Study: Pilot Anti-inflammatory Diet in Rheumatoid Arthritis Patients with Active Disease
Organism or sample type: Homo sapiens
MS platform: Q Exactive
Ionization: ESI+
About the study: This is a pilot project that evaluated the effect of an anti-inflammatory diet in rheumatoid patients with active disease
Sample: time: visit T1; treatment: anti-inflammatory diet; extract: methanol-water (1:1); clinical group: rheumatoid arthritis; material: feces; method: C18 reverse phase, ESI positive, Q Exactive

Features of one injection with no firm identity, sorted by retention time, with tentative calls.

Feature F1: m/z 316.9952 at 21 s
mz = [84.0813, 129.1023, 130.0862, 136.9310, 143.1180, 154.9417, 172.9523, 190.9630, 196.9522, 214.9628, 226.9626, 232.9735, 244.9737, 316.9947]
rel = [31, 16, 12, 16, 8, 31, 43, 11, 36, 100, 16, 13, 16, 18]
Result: Reads as inorganic or metal-containing ion.

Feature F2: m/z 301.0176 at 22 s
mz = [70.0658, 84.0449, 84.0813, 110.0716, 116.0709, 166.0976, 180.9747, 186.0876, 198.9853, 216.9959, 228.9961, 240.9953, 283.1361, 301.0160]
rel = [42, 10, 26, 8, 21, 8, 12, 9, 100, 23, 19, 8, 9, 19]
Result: Small ions: 84.0813 C5H10N+, 84.0449 C4H6NO+, 70.0658 C4H8N+. Possible markers: 84.0813 (lysine or pipecolate immonium), 70.0658 (proline immonium). Formula: undetermined. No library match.

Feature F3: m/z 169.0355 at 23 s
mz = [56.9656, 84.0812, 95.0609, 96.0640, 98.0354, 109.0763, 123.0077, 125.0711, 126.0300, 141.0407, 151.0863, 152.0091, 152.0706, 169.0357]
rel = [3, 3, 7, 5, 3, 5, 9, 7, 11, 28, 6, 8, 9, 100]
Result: [M+H]+ of C5H4N4O3; best candidate, uncertain: Uric acid, O=c1[nH]c(=O)c2[nH]c(O)nc2[nH]1.

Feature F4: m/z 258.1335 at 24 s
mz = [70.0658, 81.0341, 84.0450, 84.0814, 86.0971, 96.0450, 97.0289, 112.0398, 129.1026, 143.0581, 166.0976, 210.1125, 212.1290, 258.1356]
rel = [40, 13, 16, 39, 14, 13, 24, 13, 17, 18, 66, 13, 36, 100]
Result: Precursor loses CH2O2 to 212.1290. Small ions: 166.0976 C8H12N3O+, 129.1026 C6H13N2O+, 112.0398 C5H6NO2+, 97.0289 C5H5O2+, 96.0450 C5H6NO+, 86.0971 C5H12N+, 84.0814 C5H10N+, 84.0450 C4H6NO+, 81.0341 C5H5O+, 70.0658 C4H8N+. Possible markers: 86.0971 (leucine or isoleucine immonium), 84.0814 (lysine or pipecolate immonium), 84.0450 (glutamate or glutamine fragment). Formula: undetermined. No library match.

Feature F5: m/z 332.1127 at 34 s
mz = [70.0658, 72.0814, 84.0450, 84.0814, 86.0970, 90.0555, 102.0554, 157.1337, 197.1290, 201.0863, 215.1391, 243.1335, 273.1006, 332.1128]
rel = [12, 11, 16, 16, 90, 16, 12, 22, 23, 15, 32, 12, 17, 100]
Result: Small ions: 157.1337 C8H17N2O+, 102.0554 C4H8NO2+, 90.0555 C3H8NO2+, 86.0970 C5H12N+, 84.0814 C5H10N+, 84.0450 C4H6NO+, 72.0814 C4H10N+, 70.0658 C4H8N+. Possible markers: 86.0970 (leucine or isoleucine immonium), 84.0814 (lysine or pipecolate immonium), 84.0450 (glutamate or glutamine fragment). Formula: undetermined. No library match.

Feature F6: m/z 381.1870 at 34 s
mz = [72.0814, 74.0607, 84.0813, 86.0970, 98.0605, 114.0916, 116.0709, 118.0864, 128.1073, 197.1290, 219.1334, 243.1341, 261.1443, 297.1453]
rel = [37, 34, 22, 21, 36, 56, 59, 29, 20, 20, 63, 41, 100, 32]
assignment = ["C4H10N+", "C3H8NO+", "C5H10N+", "C5H12N+", "C5H8NO+", "C6H12NO+", "C5H10NO2+", "C5H12NO2+", "C7H14NO+", "C10H17N2O2+", "C9H19N2O4+", "C11H19N2O4+", "C11H21N2O5+", "C14H21N2O5+"]
Result: C15H29N2O9+; most likely C15H28N2O9 as [M+H]+. No structure assigned.

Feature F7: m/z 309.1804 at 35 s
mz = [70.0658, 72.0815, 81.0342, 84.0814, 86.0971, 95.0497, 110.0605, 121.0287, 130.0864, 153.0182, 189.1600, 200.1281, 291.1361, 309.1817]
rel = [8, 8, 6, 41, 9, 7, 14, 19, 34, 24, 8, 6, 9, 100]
assignment = ["C4H8N+", "C4H10N+", "C5H5O+", "C5H10N+", "C5H12N+", "C6H7O+", "C6H8NO+", "C7H5O2+", "C6H12NO2+", "C7H5O4+", "C9H21N2O2+", "C10H18NO3+", "", "C16H25N2O4+ precursor"]
Result: Best ion formula, uncertain: C16H25N2O4+.

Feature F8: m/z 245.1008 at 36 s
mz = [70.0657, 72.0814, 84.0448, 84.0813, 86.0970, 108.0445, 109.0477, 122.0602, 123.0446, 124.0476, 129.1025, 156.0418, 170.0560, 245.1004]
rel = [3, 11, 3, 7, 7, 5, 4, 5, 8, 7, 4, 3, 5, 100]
assignment = ["C4H8N+", "C4H10N+", "C4H6NO+", "C5H10N+", "C5H12N+", "C6H6NO+", "", "C7H8NO+", "C7H7O2+", "C3H7N3NaO+", "C6H13N2O+", "C8H7NNaO+", "C7H7N4Na+•", "C10H14N4NaO2+ precursor"]
Result: [M+Na]+ of C10H14N4O2; best candidate, uncertain: Morinamide, O=C(NCN1CCOCC1)c1cnccn1.
Chance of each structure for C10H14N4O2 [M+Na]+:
Morinamide, O=C(NCN1CCOCC1)c1cnccn1 (0.56)
something else (0.44)

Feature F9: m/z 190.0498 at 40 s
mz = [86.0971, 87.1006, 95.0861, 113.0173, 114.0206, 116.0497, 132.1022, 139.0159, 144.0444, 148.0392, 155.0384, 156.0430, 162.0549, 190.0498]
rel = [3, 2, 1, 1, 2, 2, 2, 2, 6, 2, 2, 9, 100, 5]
assignment = ["", "", "", "", "", "", "", "", "C9H6NO+", "", "", "", "C9H8NO2+", "C10H8NO3+ precursor"]
Result: C10H8NO3+; most likely C10H7NO3 as [M+H]+. No structure assigned. This scan alone may not settle the call.
Chance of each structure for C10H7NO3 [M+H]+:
Kynurenic acid, O=C(O)c1cc(=O)c2ccccc2[nH]1 (0.30)
8-hydroxy-2-quinolinecarboxylic acid, O=C(O)c1ccc2cccc(O)c2n1 (0.08)
something else (0.62)

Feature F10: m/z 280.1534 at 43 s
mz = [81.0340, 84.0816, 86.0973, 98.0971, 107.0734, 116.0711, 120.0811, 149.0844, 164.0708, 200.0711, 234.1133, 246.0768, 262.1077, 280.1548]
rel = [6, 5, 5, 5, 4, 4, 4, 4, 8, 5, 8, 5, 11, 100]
assignment = ["C5H5O+", "C5H10N+", "C5H12N+", "C6H12N+", "C7H9N+•", "C5H10NO2+", "C8H10N+", "C9H11NO+•", "C9H10NO2+", "C12H10NO2+", "C13H16NO3+", "", "", "C15H22NO4+ precursor"]
Result: Best ion formula, uncertain: C15H22NO4+. This ion alone may not settle the call.

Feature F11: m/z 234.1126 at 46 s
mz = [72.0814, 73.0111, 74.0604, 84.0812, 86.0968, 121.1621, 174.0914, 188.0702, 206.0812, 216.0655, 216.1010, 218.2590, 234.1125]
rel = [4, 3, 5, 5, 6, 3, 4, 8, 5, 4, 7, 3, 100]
assignment = ["C4H10N+", "", "C3H8NO+", "C5H10N+", "C5H12N+", "", "C11H12NO+", "C11H10NO2+", "C11H12NO3+", "", "", "", "C13H16NO3+ precursor"]
Result: Best ion formula, uncertain: C13H16NO3+.

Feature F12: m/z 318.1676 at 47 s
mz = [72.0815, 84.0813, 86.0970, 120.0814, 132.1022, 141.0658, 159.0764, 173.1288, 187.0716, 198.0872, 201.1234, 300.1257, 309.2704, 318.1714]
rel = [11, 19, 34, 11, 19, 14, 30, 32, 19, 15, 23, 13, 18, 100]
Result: Small ions: 173.1288 C8H17N2O2+, 159.0764 C6H11N2O3+, 141.0658 C6H9N2O2+, 132.1022 C6H14NO2+, 120.0814 C8H10N+, 86.0970 C5H12N+, 84.0813 C5H10N+. Possible markers: 120.0814 (phenylalanine immonium), 86.0970 (leucine or isoleucine immonium), 84.0813 (lysine or pipecolate immonium). Formula: undetermined. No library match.

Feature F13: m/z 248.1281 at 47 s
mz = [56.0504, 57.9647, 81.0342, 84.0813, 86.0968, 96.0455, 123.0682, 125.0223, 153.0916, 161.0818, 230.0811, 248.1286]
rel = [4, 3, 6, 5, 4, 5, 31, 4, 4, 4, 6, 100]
assignment = ["C3H6N+", "", "C5H5O+", "C5H10N+", "C5H12N+", "C5H6NO+", "C7H9NO+•", "", "C9H13O2+", "", "", "C14H18NO3+ precursor"]
Result: Best ion formula, uncertain: C14H18NO3+.

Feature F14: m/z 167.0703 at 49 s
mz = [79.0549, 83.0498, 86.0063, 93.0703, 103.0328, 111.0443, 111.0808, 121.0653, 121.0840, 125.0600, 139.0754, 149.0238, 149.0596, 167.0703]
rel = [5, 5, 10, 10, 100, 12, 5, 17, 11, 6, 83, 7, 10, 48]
assignment = ["C6H7+", "C5H7O+", "", "C7H9+", "", "C6H7O2+", "C7H11O+", "C8H9O+", "", "C7H9O2+", "C8H11O2+", "", "C9H9O2+", "C9H11O3+ precursor"]
Result: C9H11O3+; most likely C9H10O3 as [M+H]+. No structure assigned.

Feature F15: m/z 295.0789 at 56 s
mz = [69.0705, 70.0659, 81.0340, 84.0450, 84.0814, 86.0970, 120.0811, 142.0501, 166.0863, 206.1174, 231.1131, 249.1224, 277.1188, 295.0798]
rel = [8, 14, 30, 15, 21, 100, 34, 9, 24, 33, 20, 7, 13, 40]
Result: Small ions: 142.0501 C6H8NO3+, 120.0811 C8H10N+, 86.0970 C5H12N+, 84.0814 C5H10N+, 84.0450 C4H6NO+, 81.0340 C5H5O+, 69.0705 C5H9+. Possible markers: 120.0811 (phenylalanine immonium), 86.0970 (leucine or isoleucine immonium), 84.0814 (lysine or pipecolate immonium). Formula: undetermined. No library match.

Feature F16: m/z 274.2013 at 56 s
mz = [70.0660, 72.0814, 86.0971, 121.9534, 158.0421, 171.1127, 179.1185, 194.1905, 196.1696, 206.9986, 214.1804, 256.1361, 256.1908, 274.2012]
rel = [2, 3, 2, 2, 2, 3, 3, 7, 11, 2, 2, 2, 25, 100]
assignment = ["C4H8N+", "C4H10N+", "C5H12N+", "", "", "", "", "C13H24N+", "C12H22NO+", "", "C12H24NO2+", "", "C14H26NO3+", "C14H28NO4+ precursor"]
Result: C14H28NO4+; most likely C14H27NO4 as [M+H]+. No structure assigned.
Chance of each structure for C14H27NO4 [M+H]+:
CC1NC(CCCCCC(O)CC(=O)O)CCC1O (in silico) (0.17)
CCCC(O)CC1CCCC(CC(O)CC(=O)O)N1 (in silico) (0.04)
something else (0.79)

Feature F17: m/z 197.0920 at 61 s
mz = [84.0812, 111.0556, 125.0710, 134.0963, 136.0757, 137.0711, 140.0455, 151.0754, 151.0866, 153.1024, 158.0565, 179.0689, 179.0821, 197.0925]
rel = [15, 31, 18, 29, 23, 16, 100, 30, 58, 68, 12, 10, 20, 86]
assignment = ["C5H10N+", "C5H7N2O+", "C6H9N2O+", "", "C8H10NO+", "C7H9N2O+", "", "", "C8H11N2O+", "C8H13N2O+", "", "", "C9H11N2O2+", "C9H13N2O3+ precursor"]
Result: Best ion formula, uncertain: C9H13N2O3+. This ion alone may not settle the call.

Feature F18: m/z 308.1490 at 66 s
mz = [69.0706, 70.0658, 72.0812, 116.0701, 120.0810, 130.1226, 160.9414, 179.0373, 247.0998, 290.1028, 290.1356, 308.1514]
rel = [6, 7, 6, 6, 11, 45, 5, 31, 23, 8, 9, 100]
assignment = ["C5H9+", "C4H8N+", "C4H10N+", "C5H10NO2+", "C8H10N+", "C7H16NO+", "", "", "", "", "", "C16H22NO5+ precursor"]
Result: Best ion formula, uncertain: C16H22NO5+. The call may need more than this one scan.

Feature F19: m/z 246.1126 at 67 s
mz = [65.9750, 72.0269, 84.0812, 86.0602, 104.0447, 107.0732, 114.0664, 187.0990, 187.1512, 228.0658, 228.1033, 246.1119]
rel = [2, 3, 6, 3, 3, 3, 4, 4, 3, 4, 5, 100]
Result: Best ion formula, uncertain: C14H16NO3+.

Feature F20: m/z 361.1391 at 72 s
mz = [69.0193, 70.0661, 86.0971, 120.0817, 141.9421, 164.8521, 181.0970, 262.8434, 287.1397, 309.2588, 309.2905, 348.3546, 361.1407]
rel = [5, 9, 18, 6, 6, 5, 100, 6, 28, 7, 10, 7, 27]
assignment = ["", "C4H8N+", "C5H12N+", "C8H10N+", "", "", "C9H13N2O2+", "", "C16H19N2O3+", "", "", "", "C18H21N2O6+ precursor"]
Result: C18H21N2O6+; most likely C18H20N2O6 as [M+H]+. No structure assigned.

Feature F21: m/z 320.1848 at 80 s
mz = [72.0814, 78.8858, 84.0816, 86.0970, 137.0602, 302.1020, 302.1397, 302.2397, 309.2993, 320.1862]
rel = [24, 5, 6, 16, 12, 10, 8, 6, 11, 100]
assignment = ["C4H10N+", "", "C5H10N+", "C5H12N+", "C8H9O2+", "", "", "", "", "C18H26NO4+ precursor"]
Result: Best ion formula, uncertain: C18H26NO4+.
Chance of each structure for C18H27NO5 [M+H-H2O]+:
Propanidid, CCCOC(=O)Cc1ccc(OCC(=O)N(CC)CC)c(OC)c1 (0.30)
something else (0.70)

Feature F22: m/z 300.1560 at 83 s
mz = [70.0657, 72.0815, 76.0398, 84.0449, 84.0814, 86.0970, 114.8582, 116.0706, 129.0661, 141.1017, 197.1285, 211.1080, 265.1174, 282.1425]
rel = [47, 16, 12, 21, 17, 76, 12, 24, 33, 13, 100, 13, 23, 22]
assignment = ["C4H8N+", "C4H10N+", "C2H6NO2+", "C4H6NO+", "C5H10N+", "C5H12N+", "", "C5H10NO2+", "C5H9N2O2+", "C7H13N2O+", "C10H17N2O2+", "C10H15N2O3+", "", ""]
Result: C13H22N3O5+; most likely C13H21N3O5 as [M+H]+. No structure assigned.

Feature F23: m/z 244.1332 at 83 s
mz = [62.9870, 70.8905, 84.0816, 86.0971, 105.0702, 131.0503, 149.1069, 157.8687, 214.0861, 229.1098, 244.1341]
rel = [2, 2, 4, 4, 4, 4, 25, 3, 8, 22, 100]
assignment = ["", "", "C5H10N+", "C5H12N+", "C8H9+", "C9H7O+", "", "", "C13H12NO2+", "C14H15NO2+•", "C15H18NO2+ precursor"]
Result: Ion formula C15H18NO2+; adduct and structure open. This scan alone may not settle the call.
Chance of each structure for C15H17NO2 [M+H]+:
4-methoxy-N-(4-methoxyphenyl)-N-methylaniline, COc1ccc(N(C)c2ccc(OC)cc2)cc1 (0.14)
something else (0.86)

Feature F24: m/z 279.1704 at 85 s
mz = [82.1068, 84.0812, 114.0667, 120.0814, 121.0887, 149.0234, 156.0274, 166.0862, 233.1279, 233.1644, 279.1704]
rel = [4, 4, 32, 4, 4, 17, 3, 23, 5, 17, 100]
assignment = ["", "C5H10N+", "", "C8H10N+", "C8H11N+•", "C8H5O3+", "", "C9H12NO2+", "C13H17N2O2+", "C14H21N2O+", "C15H23N2O3+ precursor"]
Result: Best ion formula, uncertain: C15H23N2O3+. This scan alone may not settle the call.

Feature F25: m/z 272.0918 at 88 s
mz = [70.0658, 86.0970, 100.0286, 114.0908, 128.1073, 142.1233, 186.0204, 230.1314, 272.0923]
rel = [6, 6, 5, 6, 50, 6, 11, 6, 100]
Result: Best ion formula, uncertain: C15H14NO4+. The call may need more than this one scan.

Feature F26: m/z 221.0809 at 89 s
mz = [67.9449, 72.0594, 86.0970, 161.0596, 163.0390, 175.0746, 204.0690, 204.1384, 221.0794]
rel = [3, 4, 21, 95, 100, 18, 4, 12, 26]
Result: Precursor loses C2H4O2 to 161.0596. Small ions: 86.0970 C5H12N+. Possible markers: 86.0970 (leucine or isoleucine immonium). Formula: undetermined. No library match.

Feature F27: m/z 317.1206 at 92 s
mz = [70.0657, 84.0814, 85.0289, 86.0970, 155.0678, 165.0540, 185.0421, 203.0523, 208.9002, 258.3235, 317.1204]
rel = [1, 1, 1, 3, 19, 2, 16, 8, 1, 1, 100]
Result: Precursor loses C6H10O5 to 155.0678. Small ions: 86.0970 C5H12N+, 85.0289 C4H5O2+, 70.0657 C4H8N+. Possible markers: 86.0970 (leucine or isoleucine immonium). Formula: undetermined. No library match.

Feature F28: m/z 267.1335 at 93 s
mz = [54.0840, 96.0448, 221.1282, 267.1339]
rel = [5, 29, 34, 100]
assignment = ["", "C5H6NO+", "C12H17N2O2+", "C13H19N2O4+ precursor"]
Result: Best ion formula, uncertain: C13H19N2O4+.
Chance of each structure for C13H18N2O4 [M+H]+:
O=C(O)CCCCCCNC(=O)c1cncc(O)c1 (0.07)
COc1cc(OC)nc(C2CCCCC2C(=O)O)n1 (0.03)
something else (0.90)

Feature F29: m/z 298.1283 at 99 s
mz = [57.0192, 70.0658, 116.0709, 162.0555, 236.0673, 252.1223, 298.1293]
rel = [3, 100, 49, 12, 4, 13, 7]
assignment = ["", "C4H8N+", "C5H10NO2+", "C9H8NO2+", "", "", "C14H20NO6+ precursor"]
Result: C14H20NO6+; most likely C14H19NO6 as [M+H]+. No structure assigned.
